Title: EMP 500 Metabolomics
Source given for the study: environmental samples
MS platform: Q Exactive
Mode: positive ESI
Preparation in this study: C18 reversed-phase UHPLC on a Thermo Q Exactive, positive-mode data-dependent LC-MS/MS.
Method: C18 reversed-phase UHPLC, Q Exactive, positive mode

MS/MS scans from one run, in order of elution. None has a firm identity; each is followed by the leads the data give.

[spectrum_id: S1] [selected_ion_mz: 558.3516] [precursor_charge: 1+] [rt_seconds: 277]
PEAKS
86.0965 | 18.0% (C5H12N+)
104.1070 | 100.0% (C5H14NO+)
146.9818 | 20.3% (C2H5NaO4P+)
147.0146 | 3.2%
353.3053 | 4.6% (C22H41O3+)
499.2795 | 33.3% (C24H45NaO7P+ loss of C3H9N)
500.2828 | 4.9%
558.3531 | 10.5% (C27H54NNaO7P+ (precursor))
Annotation: A weak lead: LPC 19:1, C27H54NO7P, [M+Na]+. Confidence 0.50.

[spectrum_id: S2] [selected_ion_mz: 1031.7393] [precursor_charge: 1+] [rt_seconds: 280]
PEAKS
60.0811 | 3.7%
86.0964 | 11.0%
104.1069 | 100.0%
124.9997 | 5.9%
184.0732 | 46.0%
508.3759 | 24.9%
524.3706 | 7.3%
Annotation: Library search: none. No confident formula. Low-mass fragments fit 104.1069 C5H14NO+, 86.0964 C5H12N+. Possible markers: 104.1069 (choline).

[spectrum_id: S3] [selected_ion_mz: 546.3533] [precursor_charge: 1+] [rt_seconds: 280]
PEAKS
71.0858 | 3.4%
86.0965 | 23.0% (C5H12N+)
104.1070 | 100.0% (C5H14NO+)
146.9817 | 31.5% (C2H5NaO4P+)
341.3051 | 13.6% (C21H41O3+)
487.2793 | 41.6% (C23H45NaO7P+ loss of C3H9N)
488.2826 | 4.2%
546.3522 | 14.6% (C26H54NNaO7P+ (precursor))
Annotation: Ion C26H54NNaO7P+, likely [M+Na]+ of C26H54NO7P; structure open. Class: Glycerophospholipids. Confidence 0.98.

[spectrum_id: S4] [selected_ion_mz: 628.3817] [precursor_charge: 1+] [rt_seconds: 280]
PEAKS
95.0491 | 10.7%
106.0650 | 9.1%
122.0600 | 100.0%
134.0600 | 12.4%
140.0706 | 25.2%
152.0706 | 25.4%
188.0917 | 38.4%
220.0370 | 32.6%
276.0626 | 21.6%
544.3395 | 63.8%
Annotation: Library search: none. Candidate ion formulas, none certain: C29H59NO11P+, score 0.27; C36H54NO8+, score 0.12. Low-mass fragments fit 152.0706 C8H10NO2+, 140.0706 C7H10NO2+, 122.0600 C7H8NO+, 106.0650 C7H8N+, 95.0491 C6H7O+.

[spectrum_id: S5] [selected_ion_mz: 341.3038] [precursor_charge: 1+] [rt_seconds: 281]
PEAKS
57.0703 | 39.1% (C4H9+)
71.0858 | 31.6% (C5H11+)
81.0700 | 19.8% (C6H9+)
85.1012 | 18.0% (C6H13+)
95.0854 | 23.3% (C7H11+)
137.0596 | 48.4%
143.0855 | 13.0%
277.1792 | 37.3%
295.1896 | 14.0%
341.3046 | 100.0% (C21H41O3+ (precursor))
Annotation: Ion formula C21H41O3+; adduct and structure open. Confidence 1.00.

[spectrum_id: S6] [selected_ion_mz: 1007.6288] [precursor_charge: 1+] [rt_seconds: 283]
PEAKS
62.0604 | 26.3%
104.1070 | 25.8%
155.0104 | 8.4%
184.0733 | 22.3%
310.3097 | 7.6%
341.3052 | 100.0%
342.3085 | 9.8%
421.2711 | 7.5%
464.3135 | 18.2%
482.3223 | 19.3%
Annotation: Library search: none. No confident formula. Low-mass fragments fit 104.1070 C5H14NO+, 62.0604 C2H8NO+. Possible markers: 104.1070 (choline).

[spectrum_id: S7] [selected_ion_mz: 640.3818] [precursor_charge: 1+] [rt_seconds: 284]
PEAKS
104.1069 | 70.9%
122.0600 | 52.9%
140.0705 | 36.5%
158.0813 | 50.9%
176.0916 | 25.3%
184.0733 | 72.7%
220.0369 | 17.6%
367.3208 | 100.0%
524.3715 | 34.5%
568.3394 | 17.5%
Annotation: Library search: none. Candidate ion formulas, none certain: C37H54NO8+, score 0.26. Low-mass fragments fit 158.0813 C7H12NO3+, 122.0600 C7H8NO+, 104.1069 C5H14NO+. Possible markers: 104.1069 (choline).

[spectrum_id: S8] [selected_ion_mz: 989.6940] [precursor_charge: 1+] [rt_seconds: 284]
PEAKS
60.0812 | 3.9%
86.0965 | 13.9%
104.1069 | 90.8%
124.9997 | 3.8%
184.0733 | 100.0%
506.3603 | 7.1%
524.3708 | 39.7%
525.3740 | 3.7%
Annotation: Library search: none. No confident formula. Low-mass fragments fit 104.1069 C5H14NO+, 86.0965 C5H12N+. Possible markers: 104.1069 (choline).

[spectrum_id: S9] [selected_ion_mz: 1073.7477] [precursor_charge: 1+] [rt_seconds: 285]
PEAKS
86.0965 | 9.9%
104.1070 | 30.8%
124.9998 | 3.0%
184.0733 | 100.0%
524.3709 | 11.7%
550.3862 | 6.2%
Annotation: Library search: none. No confident formula. Low-mass fragments fit 104.1070 C5H14NO+, 86.0965 C5H12N+. Possible markers: 104.1070 (choline).

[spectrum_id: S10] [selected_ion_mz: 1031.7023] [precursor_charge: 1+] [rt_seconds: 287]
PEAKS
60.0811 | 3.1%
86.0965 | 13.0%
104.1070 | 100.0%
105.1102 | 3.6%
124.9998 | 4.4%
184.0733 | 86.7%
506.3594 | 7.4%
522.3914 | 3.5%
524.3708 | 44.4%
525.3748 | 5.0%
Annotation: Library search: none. No confident formula. Low-mass fragments fit 104.1070 C5H14NO+, 86.0965 C5H12N+. Possible markers: 104.1070 (choline).

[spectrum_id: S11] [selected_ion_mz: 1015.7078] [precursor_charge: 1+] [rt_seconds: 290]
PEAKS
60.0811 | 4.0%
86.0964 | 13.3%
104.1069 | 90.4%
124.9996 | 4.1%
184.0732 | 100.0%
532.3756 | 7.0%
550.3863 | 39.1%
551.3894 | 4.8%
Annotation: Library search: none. No confident formula. Low-mass fragments fit 104.1069 C5H14NO+, 86.0964 C5H12N+. Possible markers: 104.1069 (choline).

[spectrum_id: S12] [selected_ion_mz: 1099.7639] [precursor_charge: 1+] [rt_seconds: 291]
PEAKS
60.0811 | 4.1% (C3H10N+)
86.0964 | 15.2% (C5H12N+)
104.1069 | 95.2% (C5H14NO+)
124.9998 | 4.3% (C2H6O4P+)
184.0732 | 100.0% (C5H15NO4P+)
532.3756 | 5.6%
550.3864 | 39.6%
551.3894 | 4.3%
Annotation: Tentative composition C56H113N2O14P2+. Confidence 0.58.

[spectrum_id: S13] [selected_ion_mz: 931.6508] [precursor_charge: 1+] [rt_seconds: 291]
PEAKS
84.0809 | 5.9% (C5H10N+)
155.0104 | 11.1% (C3H8O5P+)
184.0729 | 4.3% (C5H15NO4P+)
294.3148 | 100.0% (C20H40N+)
295.3178 | 9.2%
312.3253 | 47.1% (C20H42NO+)
392.2920 | 6.0% (C20H43NO4P+)
448.3184 | 26.4%
466.3290 | 73.2%
467.3333 | 7.8%
Annotation: Tentative composition C46H97N2O12P2+. Confidence 0.80.

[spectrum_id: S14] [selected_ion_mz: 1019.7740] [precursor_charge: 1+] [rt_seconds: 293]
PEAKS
60.0811 | 3.3%
86.0964 | 8.7% (C5H12N+)
104.1069 | 100.0% (C5H14NO+)
105.1102 | 3.2%
124.9997 | 4.5% (C2H6O4P+)
184.0732 | 12.1% (C5H15NO4P+)
510.3915 | 30.9%
511.3947 | 4.5%
Annotation: Tentative composition C52H113N2O12P2+. Confidence 0.87.

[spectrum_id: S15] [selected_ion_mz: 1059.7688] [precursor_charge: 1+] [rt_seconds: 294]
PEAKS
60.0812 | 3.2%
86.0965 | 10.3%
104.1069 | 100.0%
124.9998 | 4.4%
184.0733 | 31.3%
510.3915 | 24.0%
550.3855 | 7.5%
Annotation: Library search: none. No confident formula. Low-mass fragments fit 104.1069 C5H14NO+, 86.0965 C5H12N+. Possible markers: 104.1069 (choline).
